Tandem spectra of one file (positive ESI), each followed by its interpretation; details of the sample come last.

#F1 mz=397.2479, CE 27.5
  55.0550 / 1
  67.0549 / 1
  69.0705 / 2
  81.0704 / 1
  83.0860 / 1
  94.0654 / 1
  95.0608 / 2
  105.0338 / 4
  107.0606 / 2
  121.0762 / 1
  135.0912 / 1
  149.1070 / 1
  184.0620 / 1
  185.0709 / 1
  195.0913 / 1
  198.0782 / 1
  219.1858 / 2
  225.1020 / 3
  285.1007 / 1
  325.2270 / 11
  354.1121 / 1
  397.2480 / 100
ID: Ion formula probably C24H33N2O3+. Confidence 0.76.
Annotated peaks: 55.0550 C4H7+ | 67.0549 C5H7+ | 69.0705 C5H9+ | 81.0704 C6H9+ | 83.0860 C6H11+ | 94.0654 C6H8N+ | 95.0608 C5H7N2+ | 105.0338 C7H5O+ | 107.0606 C6H7N2+ | 121.0762 C7H9N2+ | 135.0912 C8H11N2+ | 149.1070 C9H13N2+ | 185.0709 C11H9N2O+ | 195.0913 C13H11N2+ | 198.0782 C12H10N2O+• | 219.1858 C14H23N2+ | 225.1020 C14H13N2O+ | 325.2270 C21H29N2O+ | 397.2480 C24H33N2O3+ (precursor)

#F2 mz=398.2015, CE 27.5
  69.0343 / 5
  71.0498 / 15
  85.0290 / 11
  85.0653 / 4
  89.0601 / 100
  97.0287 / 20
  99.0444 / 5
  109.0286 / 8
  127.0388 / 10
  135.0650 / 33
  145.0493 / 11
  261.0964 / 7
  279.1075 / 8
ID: Ion formula probably C16H32NO10+. Confidence 0.57.
Annotated peaks: 69.0343 C4H5O+ | 71.0498 C4H7O+ | 85.0290 C4H5O2+ | 85.0653 C5H9O+ | 89.0601 C4H9O2+ | 97.0287 C5H5O2+ | 99.0444 C5H7O2+ | 109.0286 C6H5O2+ | 127.0388 C6H7O3+ | 135.0650 C5H11O4+ | 145.0493 C6H9O4+ | 279.1075 C11H19O8+

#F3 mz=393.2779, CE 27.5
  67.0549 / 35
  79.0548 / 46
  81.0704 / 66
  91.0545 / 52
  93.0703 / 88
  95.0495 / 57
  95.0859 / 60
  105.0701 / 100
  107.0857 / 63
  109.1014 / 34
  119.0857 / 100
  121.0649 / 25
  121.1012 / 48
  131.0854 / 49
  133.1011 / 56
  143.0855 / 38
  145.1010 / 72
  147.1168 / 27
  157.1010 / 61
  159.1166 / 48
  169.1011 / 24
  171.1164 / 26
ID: Likely formula C27H36O2 ([M+H]+, ion C27H37O2+). Class: Prenol lipids. Confidence 0.75.
Annotated peaks: 67.0549 C5H7+ | 79.0548 C6H7+ | 81.0704 C6H9+ | 91.0545 C7H7+ | 93.0703 C7H9+ | 95.0495 C6H7O+ | 95.0859 C7H11+ | 105.0701 C8H9+ | 107.0857 C8H11+ | 109.1014 C8H13+ | 119.0857 C9H11+ | 121.0649 C8H9O+ | 121.1012 C9H13+ | 131.0854 C10H11+ | 133.1011 C10H13+ | 143.0855 C11H11+ | 145.1010 C11H13+ | 147.1168 C11H15+ | 157.1010 C12H13+ | 159.1166 C12H15+ | 169.1011 C13H13+ | 171.1164 C13H15+
Chance of each structure for C27H36O2 [M+H]+: 3-hydroxy-10'-apo-alpha-carotenal, CC(C=CC=O)=CC=CC=C(C)C=CC=C(C)C=CC1C(C)=CC(O)CC1(C)C, p=37% | something else, p=63%

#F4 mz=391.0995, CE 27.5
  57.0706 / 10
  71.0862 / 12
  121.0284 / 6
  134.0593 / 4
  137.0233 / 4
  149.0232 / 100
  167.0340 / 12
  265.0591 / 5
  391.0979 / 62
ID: Low-mass fragments fit 71.0862 C5H11+, 57.0706 C4H9+. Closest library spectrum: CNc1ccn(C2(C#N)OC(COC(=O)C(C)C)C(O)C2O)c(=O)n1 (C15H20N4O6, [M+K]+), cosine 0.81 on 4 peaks; too weak to name it. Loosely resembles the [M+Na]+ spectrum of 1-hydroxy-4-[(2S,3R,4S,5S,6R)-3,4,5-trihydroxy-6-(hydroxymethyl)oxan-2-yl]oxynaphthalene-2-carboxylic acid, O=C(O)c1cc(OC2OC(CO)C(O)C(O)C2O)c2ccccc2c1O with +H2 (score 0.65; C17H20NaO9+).

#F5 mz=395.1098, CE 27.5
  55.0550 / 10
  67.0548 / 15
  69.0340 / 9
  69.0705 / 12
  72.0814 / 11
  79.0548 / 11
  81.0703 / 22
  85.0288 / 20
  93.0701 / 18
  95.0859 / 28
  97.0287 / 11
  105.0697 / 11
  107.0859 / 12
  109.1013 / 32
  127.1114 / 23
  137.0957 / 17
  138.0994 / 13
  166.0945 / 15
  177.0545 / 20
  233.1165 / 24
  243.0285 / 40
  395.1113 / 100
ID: Low-mass fragments fit 109.1013 C8H13+, 107.0859 C8H11+, 105.0697 C8H9+, 97.0287 C5H5O2+, 95.0859 C7H11+, 93.0701 C7H9+, 85.0288 C4H5O2+, 81.0703 C6H9+, 79.0548 C6H7+, 72.0814 C4H10N+, 69.0705 C5H9+, 69.0340 C4H5O+, 67.0548 C5H7+.

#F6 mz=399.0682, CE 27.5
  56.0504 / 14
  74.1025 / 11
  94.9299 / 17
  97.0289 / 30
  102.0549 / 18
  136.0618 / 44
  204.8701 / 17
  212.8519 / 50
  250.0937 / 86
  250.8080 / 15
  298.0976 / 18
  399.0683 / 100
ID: Low-mass fragments fit 136.0618 C5H6N5+, 102.0549 C4H8NO2+, 97.0289 C5H5O2+.

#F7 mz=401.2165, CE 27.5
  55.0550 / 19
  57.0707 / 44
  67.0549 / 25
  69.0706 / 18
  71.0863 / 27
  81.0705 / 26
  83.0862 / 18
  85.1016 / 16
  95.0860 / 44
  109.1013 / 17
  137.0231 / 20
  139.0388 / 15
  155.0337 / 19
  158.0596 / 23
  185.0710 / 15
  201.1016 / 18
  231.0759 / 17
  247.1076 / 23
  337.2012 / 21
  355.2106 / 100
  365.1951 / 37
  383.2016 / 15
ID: Tentatively CCCCCCCCCCCCC(O)C(O)=C1C(=O)OC(C(O)C(=O)O)C1=O or a related isomer (C20H32O8, [M+H]+). Confidence 0.65.
Annotated peaks: 55.0550 C4H7+ | 57.0707 C4H9+ | 67.0549 C5H7+ | 69.0706 C5H9+ | 71.0863 C5H11+ | 81.0705 C6H9+ | 83.0862 C6H11+ | 85.1016 C6H13+ | 95.0860 C7H11+ | 109.1013 C8H13+ | 137.0231 C7H5O3+ | 139.0388 C7H7O3+ | 155.0337 C7H7O4+ | 337.2012 C19H29O5+ | 355.2106 C19H31O6+ | 365.1951 C20H29O6+
Chance of each structure for C20H32O8 [M+H]+: CCCCCCCCCCCCC(O)C(O)=C1C(=O)OC(C(O)C(=O)O)C1=O, p=65% | something else, p=35%

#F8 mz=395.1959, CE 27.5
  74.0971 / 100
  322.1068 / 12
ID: Likely formula C23H26N2O4 ([M+H]+, ion C23H27N2O4+). Confidence 0.72.
Annotated peaks: 74.0971 C4H12N+ | 322.1068 C19H16NO4+
Chance of each structure for C23H26N2O4 [M+H]+: CCN(CC)C(=O)c1ccccc1NC(=O)CC1(C(=O)O)Cc2ccccc2C1, p=14% | CCN(CC)C(CNC(=O)c1cc(=O)c2ccccc2o1)c1cccc(OC)c1, p=5% | CCN(CC)CCCN1C(=O)c2c(c(C)c3c(oc4cc(O)ccc43)c2C)C1=O, p=3% | something else, p=78%

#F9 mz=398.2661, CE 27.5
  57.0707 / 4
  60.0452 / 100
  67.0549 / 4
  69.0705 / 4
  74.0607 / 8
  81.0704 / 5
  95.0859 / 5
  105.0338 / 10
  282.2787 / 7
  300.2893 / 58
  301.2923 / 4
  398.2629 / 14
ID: A weak lead: SPBP 18:0;O3, C18H40NO6P, [M+H]+. Confidence 0.59.
Annotated peaks: 57.0707 C4H9+ | 60.0452 C2H6NO+ | 67.0549 C5H7+ | 69.0705 C5H9+ | 74.0607 C3H8NO+ | 81.0704 C6H9+ | 95.0859 C7H11+ | 105.0338 C7H5O+ | 300.2893 C18H38NO2+ | 398.2629 C18H41NO6P+ (precursor)

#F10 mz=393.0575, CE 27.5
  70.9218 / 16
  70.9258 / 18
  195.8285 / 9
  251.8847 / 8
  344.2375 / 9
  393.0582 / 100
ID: Reads as inorganic or metal-containing ion. Confidence 0.65.

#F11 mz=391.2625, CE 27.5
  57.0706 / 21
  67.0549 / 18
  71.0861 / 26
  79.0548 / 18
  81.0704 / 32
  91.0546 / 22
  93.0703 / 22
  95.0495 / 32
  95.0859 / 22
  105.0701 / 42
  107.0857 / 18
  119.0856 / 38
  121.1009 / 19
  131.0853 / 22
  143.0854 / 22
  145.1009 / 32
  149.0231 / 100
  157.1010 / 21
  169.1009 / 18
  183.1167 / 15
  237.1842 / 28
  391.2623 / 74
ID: Low-mass fragments fit 169.1009 C13H13+, 157.1010 C12H13+, 145.1009 C11H13+, 143.0854 C11H11+, 131.0853 C10H11+, 121.1009 C9H13+, 119.0856 C9H11+, 107.0857 C8H11+, 105.0701 C8H9+, 95.0859 C7H11+, 95.0495 C6H7O+, 93.0703 C7H9+, 91.0546 C7H7+, 81.0704 C6H9+, 79.0548 C6H7+, 71.0861 C5H11+, 67.0549 C5H7+. Tentative formulas, best first: C19H39N2O4S+ (90% of fragment height).

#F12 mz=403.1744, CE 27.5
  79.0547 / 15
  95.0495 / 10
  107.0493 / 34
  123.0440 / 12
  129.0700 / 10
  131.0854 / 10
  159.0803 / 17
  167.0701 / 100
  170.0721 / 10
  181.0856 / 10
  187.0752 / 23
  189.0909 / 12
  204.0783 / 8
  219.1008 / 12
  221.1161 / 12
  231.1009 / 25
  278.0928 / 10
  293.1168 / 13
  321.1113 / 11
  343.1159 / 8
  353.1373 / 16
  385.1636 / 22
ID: Likely formula C22H26O7 ([M+H]+, ion C22H27O7+). Confidence 0.80.
Annotated peaks: 79.0547 C6H7+ | 95.0495 C6H7O+ | 107.0493 C7H7O+ | 123.0440 C7H7O2+ | 129.0700 C10H9+ | 131.0854 C10H11+ | 159.0803 C11H11O+ | 167.0701 C9H11O3+ | 170.0721 C12H10O+• | 181.0856 C10H13O3+ | 187.0752 C12H11O2+ | 189.0909 C12H13O2+ | 231.1009 C14H15O3+ | 293.1168 C19H17O3+ | 321.1113 C20H17O4+ | 385.1636 C22H25O6+

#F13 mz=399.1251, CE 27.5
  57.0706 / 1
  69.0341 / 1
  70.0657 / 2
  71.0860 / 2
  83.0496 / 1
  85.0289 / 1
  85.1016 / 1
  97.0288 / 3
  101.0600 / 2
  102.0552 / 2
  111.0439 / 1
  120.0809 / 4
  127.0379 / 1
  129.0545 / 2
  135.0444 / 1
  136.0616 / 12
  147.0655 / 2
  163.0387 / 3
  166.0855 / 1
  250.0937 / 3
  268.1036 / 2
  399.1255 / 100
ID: Tentative formulas, best first: C14H19N6O8+ (100% of fragment height). Top candidate: [M+H]+ of C14H18N6O8. If C14H19N6O8+: main product ions: 250.0937 C10H12N5O3+, 163.0387 C9H7O3+, 147.0655 C6H11O4+, 136.0616 C5H6N5+, 135.0444 C8H7O2+, 129.0545 C6H9O3+, 120.0809 C8H10N+, 111.0439 C6H7O2+, 102.0552 C4H8NO2+, 101.0600 C5H9O2+, 97.0288 C5H5O2+, 85.1016 C6H13+, 85.0289 C4H5O2+, 83.0496 C5H7O+, 71.0860 C5H11+, 70.0657 C4H8N+, 69.0341 C4H5O+, 57.0706 C4H9+.

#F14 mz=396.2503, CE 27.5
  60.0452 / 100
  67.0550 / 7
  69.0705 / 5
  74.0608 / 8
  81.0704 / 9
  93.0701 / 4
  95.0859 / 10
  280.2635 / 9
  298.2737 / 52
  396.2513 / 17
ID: A weak lead: SPBP 18:1;O3, C18H38NO6P, [M+H]+. Confidence 0.52.
Annotated peaks: 60.0452 C2H6NO+ | 67.0550 C5H7+ | 69.0705 C5H9+ | 74.0608 C3H8NO+ | 81.0704 C6H9+ | 93.0701 C7H9+ | 95.0859 C7H11+ | 298.2737 C18H36NO2+ | 396.2513 C18H39NO6P+ (precursor)

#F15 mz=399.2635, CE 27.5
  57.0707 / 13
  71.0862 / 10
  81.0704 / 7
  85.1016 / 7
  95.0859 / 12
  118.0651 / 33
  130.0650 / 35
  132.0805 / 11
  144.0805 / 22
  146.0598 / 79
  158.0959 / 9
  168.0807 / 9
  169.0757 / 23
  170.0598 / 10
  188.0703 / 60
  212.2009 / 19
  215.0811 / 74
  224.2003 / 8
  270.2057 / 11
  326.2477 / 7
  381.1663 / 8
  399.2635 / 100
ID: Likely formula C24H34N2O3 ([M+H]+, ion C24H35N2O3+). Confidence 0.79.
Annotated peaks: 57.0707 C4H9+ | 71.0862 C5H11+ | 81.0704 C6H9+ | 85.1016 C6H13+ | 95.0859 C7H11+ | 118.0651 C8H8N+ | 130.0650 C9H8N+ | 132.0805 C9H10N+ | 144.0805 C10H10N+ | 146.0598 C9H8NO+ | 158.0959 C11H12N+ | 168.0807 C12H10N+ | 169.0757 C11H9N2+ | 170.0598 C11H8NO+ | 188.0703 C11H10NO2+ | 212.2009 C13H26NO+ | 215.0811 C12H11N2O2+ | 224.2003 C14H26NO+ | 270.2057 C15H28NO3+ | 326.2477 C22H32NO+ | 399.2635 C24H35N2O3+ (precursor)

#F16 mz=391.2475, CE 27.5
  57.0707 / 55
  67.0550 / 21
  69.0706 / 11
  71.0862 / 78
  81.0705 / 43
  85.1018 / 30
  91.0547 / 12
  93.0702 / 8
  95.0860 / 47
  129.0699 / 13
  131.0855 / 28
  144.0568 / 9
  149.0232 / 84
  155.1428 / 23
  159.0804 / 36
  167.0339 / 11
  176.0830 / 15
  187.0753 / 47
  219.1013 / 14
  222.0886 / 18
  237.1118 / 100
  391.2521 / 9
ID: Ion formula probably C23H35O5+. Confidence 0.83.
Annotated peaks: 57.0707 C4H9+ | 67.0550 C5H7+ | 69.0706 C5H9+ | 71.0862 C5H11+ | 81.0705 C6H9+ | 85.1018 C6H13+ | 91.0547 C7H7+ | 93.0702 C7H9+ | 95.0860 C7H11+ | 129.0699 C10H9+ | 131.0855 C10H11+ | 149.0232 C8H5O3+ | 155.1428 C10H19O+ | 159.0804 C11H11O+ | 167.0339 C8H7O4+ | 176.0830 C11H12O2+• | 187.0753 C12H11O2+ | 219.1013 C13H15O3+ | 222.0886 C12H14O4+• | 237.1118 C13H17O4+ | 391.2521 C23H35O5+ (precursor)

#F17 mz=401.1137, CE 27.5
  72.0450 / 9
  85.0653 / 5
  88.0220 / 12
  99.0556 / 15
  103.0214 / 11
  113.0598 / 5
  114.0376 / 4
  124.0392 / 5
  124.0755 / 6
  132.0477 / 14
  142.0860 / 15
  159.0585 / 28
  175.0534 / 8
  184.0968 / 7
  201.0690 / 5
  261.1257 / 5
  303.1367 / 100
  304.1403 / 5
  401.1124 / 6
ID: Tentatively S-acetylphosphopantotheine, CC(=O)SCCNC(=O)CCNC(=O)C(O)C(C)(C)COP(=O)(O)O (C13H25N2O8PS, [M+H]+). Class: Carboxylic acids and derivatives. Confidence 0.69.
Annotated peaks: 72.0450 C3H6NO+ | 85.0653 C5H9O+ | 88.0220 C3H6NS+ | 99.0556 C4H7N2O+ | 103.0214 C4H7OS+ | 113.0598 C6H9O2+ | 114.0376 C5H8NS+ | 124.0392 C6H6NO2+ | 124.0755 C7H10NO+ | 132.0477 C5H10NOS+ | 142.0860 C7H12NO2+ | 159.0585 C6H11N2OS+ | 175.0534 C6H11N2O2S+ | 184.0968 C9H14NO3+ | 201.0690 C8H13N2O2S+ | 261.1257 C12H22O4P+ | 303.1367 C13H23N2O4S+ | 401.1124 C13H26N2O8PS+ (precursor)
Chance of each structure for C13H25N2O8PS [M+H]+: S-acetylphosphopantotheine, CC(=O)SCCNC(=O)CCNC(=O)C(O)C(C)(C)COP(=O)(O)O, p=69% | something else, p=31%

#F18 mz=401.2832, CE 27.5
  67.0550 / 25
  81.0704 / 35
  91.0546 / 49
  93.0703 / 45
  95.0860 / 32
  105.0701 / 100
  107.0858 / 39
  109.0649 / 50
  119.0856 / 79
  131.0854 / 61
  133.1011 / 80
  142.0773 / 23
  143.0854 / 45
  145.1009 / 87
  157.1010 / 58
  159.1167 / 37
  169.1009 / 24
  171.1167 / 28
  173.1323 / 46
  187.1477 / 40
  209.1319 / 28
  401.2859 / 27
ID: Tentative formulas, best first: C29H37O+ (100% of fragment height). If C29H37O+: main product ions: 209.1319 C16H17+, 187.1477 C14H19+, 173.1323 C13H17+, 171.1167 C13H15+, 169.1009 C13H13+, 159.1167 C12H15+, 157.1010 C12H13+, 145.1009 C11H13+, 143.0854 C11H11+, 133.1011 C10H13+, 131.0854 C10H11+, 119.0856 C9H11+, 109.0649 C7H9O+, 107.0858 C8H11+, 105.0701 C8H9+, 95.0860 C7H11+, 93.0703 C7H9+, 91.0546 C7H7+, 81.0704 C6H9+, 67.0550 C5H7+.

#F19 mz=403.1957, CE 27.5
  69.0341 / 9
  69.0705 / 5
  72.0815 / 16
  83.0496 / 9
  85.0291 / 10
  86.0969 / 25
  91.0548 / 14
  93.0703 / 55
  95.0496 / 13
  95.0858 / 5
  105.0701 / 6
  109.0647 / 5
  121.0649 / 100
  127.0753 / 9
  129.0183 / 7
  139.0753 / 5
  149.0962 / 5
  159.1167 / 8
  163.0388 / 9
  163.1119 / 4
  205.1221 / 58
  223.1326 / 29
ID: Precursor loses C6H12O6 to 223.1326. Low-mass fragments fit 159.1167 C12H15+, 127.0753 C7H11O2+, 121.0649 C8H9O+, 109.0647 C7H9O+, 105.0701 C8H9+, 95.0496 C6H7O+, 93.0703 C7H9+, 91.0548 C7H7+, 86.0969 C5H12N+, 85.0291 C4H5O2+, 83.0496 C5H7O+, 72.0815 C4H10N+, 69.0341 C4H5O+.

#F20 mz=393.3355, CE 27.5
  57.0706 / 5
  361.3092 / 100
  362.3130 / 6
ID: Ion formula probably C25H45O3+. Confidence 0.85.
Annotated peaks: 57.0706 C4H9+ | 361.3092 C24H41O2+
Chance of each structure for C25H44O3 [M+H]+: COC1CC=C(C(=O)CC(C)C2(CCCCCCCOCC(C)C)CCC2)C1, p=8% | methyl 13-(3,4-dimethyl-5-pentylfuran-2-yl)tridecanoate, CCCCCc1oc(CCCCCCCCCCCCC(=O)OC)c(C)c1C (in silico), p=4% | 3-(1-methoxynonadecyl)-5-methylidenefuran-2-one, C=C1C=C(C(CCCCCCCCCCCCCCCCCC)OC)C(=O)O1, p=3% | something else, p=85%

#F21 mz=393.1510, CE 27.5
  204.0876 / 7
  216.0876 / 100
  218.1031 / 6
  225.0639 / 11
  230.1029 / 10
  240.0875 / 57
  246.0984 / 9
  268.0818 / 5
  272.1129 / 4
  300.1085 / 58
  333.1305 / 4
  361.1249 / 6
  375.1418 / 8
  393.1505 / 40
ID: Tentatively COC(=O)NC(C(=O)OC)C(O)Cc1c(C)nc2n(C)c3nc[nH]c3c(=O)n12 (C16H20N6O6, [M+H]+). Class: Carboxylic acids and derivatives. Confidence 0.65.
Annotated peaks: 230.1029 C10H16NO5+ | 268.0818 C12H14NO6+ | 272.1129 C12H18NO6+ | 300.1085 C14H14N5O3+ | 333.1305 C14H17N6O4+ | 361.1249 C15H17N6O5+ | 375.1418 C16H19N6O5+ | 393.1505 C16H21N6O6+ (precursor)
Chance of each structure for C16H20N6O6 [M+H]+: COC(=O)NC(C(=O)OC)C(O)Cc1c(C)nc2n(C)c3nc[nH]c3c(=O)n12, p=65% | COC(=O)NC(CC(O)c1c(C)nc2n(C)c3nc[nH]c3c(=O)n12)C(=O)OC (in silico), p=3% | something else, p=32%

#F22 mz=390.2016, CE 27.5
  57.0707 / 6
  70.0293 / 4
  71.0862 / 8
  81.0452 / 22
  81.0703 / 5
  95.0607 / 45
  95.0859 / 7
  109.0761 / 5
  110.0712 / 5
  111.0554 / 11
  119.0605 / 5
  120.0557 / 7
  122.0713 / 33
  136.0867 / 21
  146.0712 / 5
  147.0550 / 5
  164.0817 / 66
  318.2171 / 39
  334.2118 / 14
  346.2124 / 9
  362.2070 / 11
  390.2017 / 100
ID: Ion formula probably C20H28N3O5+. Confidence 0.58.
Annotated peaks: 57.0707 C4H9+ | 70.0293 C3H4NO+ | 71.0862 C5H11+ | 81.0452 C4H5N2+ | 81.0703 C6H9+ | 95.0607 C5H7N2+ | 95.0859 C7H11+ | 109.0761 C6H9N2+ | 110.0712 C5H8N3+ | 111.0554 C5H7N2O+ | 119.0605 C7H7N2+ | 120.0557 C6H6N3+ | 122.0713 C6H8N3+ | 136.0867 C7H10N3+ | 146.0712 C8H8N3+ | 147.0550 C8H7N2O+ | 164.0817 C8H10N3O+ | 318.2171 C18H28N3O2+ | 334.2118 C18H28N3O3+ | 346.2124 C19H28N3O3+ | 362.2070 C19H28N3O4+ | 390.2017 C20H28N3O5+ (precursor)
Chance of each structure for C20H27N3O5 [M+H]+: COC(=O)C(Cc1cncn1COCc1ccccc1)NC(=O)OC(C)(C)C, p=38% | CC(C)CC(NC(Cc1cncn1COCc1ccccc1)C(=O)O)C(=O)O, p=12% | something else, p=50%

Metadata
Source given for the study: Houttuynia cordata
MS platform: Q Exactive
Data set: Reference metabolome of Houttuynia cordata, several tissues, redundant spectra removed
